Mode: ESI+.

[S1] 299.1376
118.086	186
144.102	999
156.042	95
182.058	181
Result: Tentative formulas, best first: C17H19N2O3+ 0.76. Top candidate: [M+H]+ of C17H18N2O3. Under C17H19N2O3+: fragment formulas: 182.058 C12H8NO+, 156.042 C10H6NO+, 144.102 C7H14NO2+, 118.086 C5H12NO2+. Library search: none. Eluted at 259 s.

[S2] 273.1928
70.064	112	C4H8N+
104.106	83	C5H14NO+
112.086	149	C5H10N3+
130.097	160	C5H12N3O+
144.102	999	C7H14NO2+
156.042	105
Result: Best ion formula, uncertain: C12H25N4O3+. Eluted at 261 s.

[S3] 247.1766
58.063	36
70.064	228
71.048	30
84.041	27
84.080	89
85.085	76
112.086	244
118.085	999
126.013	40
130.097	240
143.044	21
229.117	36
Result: Fragments with one fitting formula: 118.085 C5H12NO2+, 84.080 C5H10N+, 70.064 C4H8N+. Commonly read as 70.064 (proline immonium), though other structures fit. No confident formula. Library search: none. Eluted at 243 s.

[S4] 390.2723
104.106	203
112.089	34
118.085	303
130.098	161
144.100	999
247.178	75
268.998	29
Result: Fragments with one fitting formula: 118.085 C5H12NO2+, 104.106 C5H14NO+. Commonly read as 104.106 (choline), though other structures fit. Tentative formulas, best first: C22H36N3O3+ 0.48. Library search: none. Eluted at 261 s.

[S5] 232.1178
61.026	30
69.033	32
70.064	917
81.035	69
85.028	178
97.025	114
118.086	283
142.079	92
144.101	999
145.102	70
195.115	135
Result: Mass differences fit C6H10O5 to 70.064. Fragments with one fitting formula: 118.086 C5H12NO2+, 70.064 C4H8N+. Commonly read as 70.064 (proline immonium), though other structures fit. Tentative formulas, best first: C10H18NO5+ 0.18. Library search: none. Eluted at 264 s.

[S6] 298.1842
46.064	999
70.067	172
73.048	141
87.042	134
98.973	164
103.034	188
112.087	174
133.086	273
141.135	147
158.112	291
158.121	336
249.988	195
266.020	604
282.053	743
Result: Fragments with one fitting formula: 87.042 C4H7O2+, 46.064 C2H8N+. No confident formula. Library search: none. Eluted at 254 s.

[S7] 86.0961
41.039	917	C3H5+
42.033	98	C2H4N+
43.054	761	C3H7+
44.050	999	C2H6N+
53.002	110
56.045	90
86.099	56
Result: Ion C5H12N+, likely [M+H]+ of C5H11N; structure open. Eluted at 248 s.

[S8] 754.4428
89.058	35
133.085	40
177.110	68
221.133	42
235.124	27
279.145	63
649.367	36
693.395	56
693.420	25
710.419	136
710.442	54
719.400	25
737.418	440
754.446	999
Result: Mass differences fit NH3 to 737.418. Fragments with one fitting formula: 89.058 C4H9O2+. Tentative formulas, best first: C38H64N3O12+ 0.19. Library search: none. Eluted at 254 s.

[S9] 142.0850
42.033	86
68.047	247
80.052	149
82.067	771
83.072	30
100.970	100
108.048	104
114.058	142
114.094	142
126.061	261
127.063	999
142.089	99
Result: Ion C7H12NO2+, likely [M+H]+ of C7H11NO2; structure open. Some main peaks are unassigned, so the spectrum may be mixed. Eluted at 246 s.

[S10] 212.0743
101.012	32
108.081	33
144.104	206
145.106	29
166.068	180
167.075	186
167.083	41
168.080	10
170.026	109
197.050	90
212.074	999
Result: Mass differences fit C3H6 to 170.026, CH2O2 to 166.068. Fragments with one fitting formula: 108.081 C7H10N+. No confident formula. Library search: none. Eluted at 262 s.

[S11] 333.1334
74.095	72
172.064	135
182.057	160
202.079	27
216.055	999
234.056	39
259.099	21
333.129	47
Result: Fragments with one fitting formula: 74.095 C4H12N+. Tentative formulas, best first: C19H17N4O2+ 0.32. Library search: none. Eluted at 259 s.

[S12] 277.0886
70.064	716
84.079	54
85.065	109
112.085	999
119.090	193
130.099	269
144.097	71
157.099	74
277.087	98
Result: Fragments with one fitting formula: 84.079 C5H10N+, 70.064 C4H8N+. Commonly read as 70.064 (proline immonium), though other structures fit. No confident formula. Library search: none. Eluted at 266 s.

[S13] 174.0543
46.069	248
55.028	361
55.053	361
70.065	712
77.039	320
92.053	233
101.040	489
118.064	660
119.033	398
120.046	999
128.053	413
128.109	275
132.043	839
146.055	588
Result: Best ion formula, uncertain: C10H8NO2+. Possibly formed in the source. Eluted at 242 s.

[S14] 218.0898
56.048	176	C3H6N+
91.054	158	C7H7+
94.064	308
118.062	406
120.043	494
128.047	125
132.037	143
132.046	127
136.037	129
145.074	999
146.057	250	C7H9NNaO+
147.052	469	C6H8N2NaO+
156.079	173
174.053	292	C8H9NNaO2+
Result: [M+Na]+ of C9H13N3O2; best candidate, uncertain: 1-(1H-imidazol-5-ylmethyl)pyrrolidine-2-carboxylic acid, O=C(O)C1CCCN1Cc1cnc[nH]1. Likely class: Carboxylic acids and derivatives. Another ion of the same compound would help confirm this. Eluted at 241 s.

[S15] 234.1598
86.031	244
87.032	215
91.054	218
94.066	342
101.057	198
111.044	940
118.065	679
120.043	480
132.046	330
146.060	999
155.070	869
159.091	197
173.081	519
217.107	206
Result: Fragments with one fitting formula: 94.066 C6H8N+. No confident formula. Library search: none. Eluted at 242 s.

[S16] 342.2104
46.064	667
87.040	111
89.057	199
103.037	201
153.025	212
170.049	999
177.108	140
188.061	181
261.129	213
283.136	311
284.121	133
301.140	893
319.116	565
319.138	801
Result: Mass differences fit C3H9N to 283.136. Fragments with one fitting formula: 103.037 C4H7O3+, 46.064 C2H8N+. No confident formula. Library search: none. Eluted at 249 s.

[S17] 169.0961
54.032	26
70.064	999	C4H8N+
81.045	43	C4H5N2+
95.060	116	C5H7N2+
96.064	151
109.077	37
123.056	112	C6H7N2O+
142.083	42
151.085	58	C8H11N2O+
Result: Ion C8H13N2O2+, likely [M+H]+ of C8H12N2O2; structure open. Eluted at 245 s.
Candidates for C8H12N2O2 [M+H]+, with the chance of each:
  ethyl (E)-2-cyano-3-(dimethylamino)prop-2-enoate, CCOC(=O)C(C#N)=CN(C)C: 5%
  ethyl 2-cyanopyrrolidine-1-carboxylate, CCOC(=O)N1CCCC1C#N: 5%
  other: 90%

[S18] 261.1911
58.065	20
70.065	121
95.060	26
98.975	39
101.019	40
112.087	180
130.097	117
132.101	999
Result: Fragments with one fitting formula: 70.065 C4H8N+. Tentative formulas, best first: C11H25N4O3+ 0.35. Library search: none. Eluted at 245 s.

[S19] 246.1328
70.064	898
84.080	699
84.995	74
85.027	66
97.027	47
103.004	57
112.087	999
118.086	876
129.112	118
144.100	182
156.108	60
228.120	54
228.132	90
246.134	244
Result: Mass differences fit C6H10O5 to 84.080. Tentative formulas, best first: C11H20NO5+ 0.84. Top candidate: [M+H]+ of C11H19NO5. Under C11H20NO5+: main product ions: 228.120 C11H18NO4+, 144.100 C7H14NO2+, 118.086 C5H12NO2+, 97.027 C5H5O2+, 85.027 C4H5O2+, 84.080 C5H10N+, 70.064 C4H8N+. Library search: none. Eluted at 266 s.

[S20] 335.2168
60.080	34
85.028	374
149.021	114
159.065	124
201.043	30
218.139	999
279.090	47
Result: Tentative formulas, best first: C15H31N2O6+ 0.64. Top candidate: [M+H]+ of C15H30N2O6. Under C15H31N2O6+: fragments: 218.139 C10H20NO4+, 159.065 C7H11O4+, 149.021 C8H5O3+, 85.028 C4H5O2+. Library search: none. Eluted at 263 s.

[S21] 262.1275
70.065	62	C4H8N+
98.978	27
100.074	64	C5H10NO+
112.085	43
112.097	22
118.084	999	C5H12NO2+
119.089	111
130.095	23
144.103	33
145.105	118
172.097	44	C8H14NO3+
Result: Best ion formula, uncertain: C11H20NO6+. Eluted at 267 s.

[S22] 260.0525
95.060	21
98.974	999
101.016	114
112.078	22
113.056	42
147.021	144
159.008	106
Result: Best ion formula, uncertain: C11H11NNaO5+. Another ion of the same compound would help confirm this. Some main peaks are unassigned, so the spectrum may be mixed. Eluted at 245 s.

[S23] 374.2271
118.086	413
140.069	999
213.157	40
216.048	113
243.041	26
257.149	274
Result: Fragments with one fitting formula: 118.086 C5H12NO2+. Tentative formulas, best first: C17H32N3O6+ 0.17. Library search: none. Eluted at 259 s.

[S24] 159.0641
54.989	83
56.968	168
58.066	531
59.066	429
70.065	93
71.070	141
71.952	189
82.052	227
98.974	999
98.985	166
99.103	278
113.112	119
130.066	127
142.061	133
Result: No confident formula. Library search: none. Eluted at 263 s.

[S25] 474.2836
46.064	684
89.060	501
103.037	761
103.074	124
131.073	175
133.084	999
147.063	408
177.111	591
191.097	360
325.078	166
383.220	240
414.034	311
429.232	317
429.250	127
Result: Mass differences fit C3H9NO2 to 383.220. Fragments with one fitting formula: 103.037 C4H7O3+, 89.060 C4H9O2+, 46.064 C2H8N+. Commonly read as 89.060 (polyethylene glycol unit), though other structures fit. Tentative formulas, best first: C24H44NO6S+ 0.21. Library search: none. Eluted at 252 s.

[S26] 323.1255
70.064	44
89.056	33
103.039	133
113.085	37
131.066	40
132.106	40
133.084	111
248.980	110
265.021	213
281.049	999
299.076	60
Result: Likely siloxane background ion. Eluted at 248 s.

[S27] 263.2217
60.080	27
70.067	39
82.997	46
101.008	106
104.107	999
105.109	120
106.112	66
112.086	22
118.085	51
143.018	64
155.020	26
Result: No confident formula. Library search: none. Eluted at 256 s.

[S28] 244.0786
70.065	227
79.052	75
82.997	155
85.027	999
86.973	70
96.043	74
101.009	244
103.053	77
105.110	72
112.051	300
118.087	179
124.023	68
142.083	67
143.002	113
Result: Fragments with one fitting formula: 118.087 C5H12NO2+, 70.065 C4H8N+. Commonly read as 70.065 (proline immonium), though other structures fit. Tentative formulas, best first: C10H14NO6+ 0.41. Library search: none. Eluted at 241 s.

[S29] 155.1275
42.033	777	C2H4N+
58.064	287	C3H8N+
67.055	162	C5H7+
71.058	134
79.053	440
81.069	999
85.075	658	C4H9N2+
94.027	115
95.085	232
112.086	566	C5H10N3+
119.020	130
137.064	186
138.018	536
155.129	444	C7H15N4+ (precursor)
Result: Ion C7H15N4+, likely [M+H]+ of C7H14N4; structure open. Eluted at 248 s.
Candidates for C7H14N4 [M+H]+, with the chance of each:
  1,3,6,8-tetrazatricyclo[4.3.1.13,8]undecane, C1CN2CN3CN1CN(C2)C3: 15%
  CN1CN2CC(=N)CN(C1)C2 (in silico): 7%
  2-methyl-1,3,5,7-tetrazatricyclo[3.3.1.13,7]decane, CC1N2CN3CN(C2)CN1C3: 5%
  other: 73%

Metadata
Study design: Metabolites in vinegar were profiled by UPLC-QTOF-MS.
Preparation in this study: UPLC-QTOF-MS of vinegar, positive mode.
Run type: pooled QC
Method: positive mode UPLC-QTOF
Study: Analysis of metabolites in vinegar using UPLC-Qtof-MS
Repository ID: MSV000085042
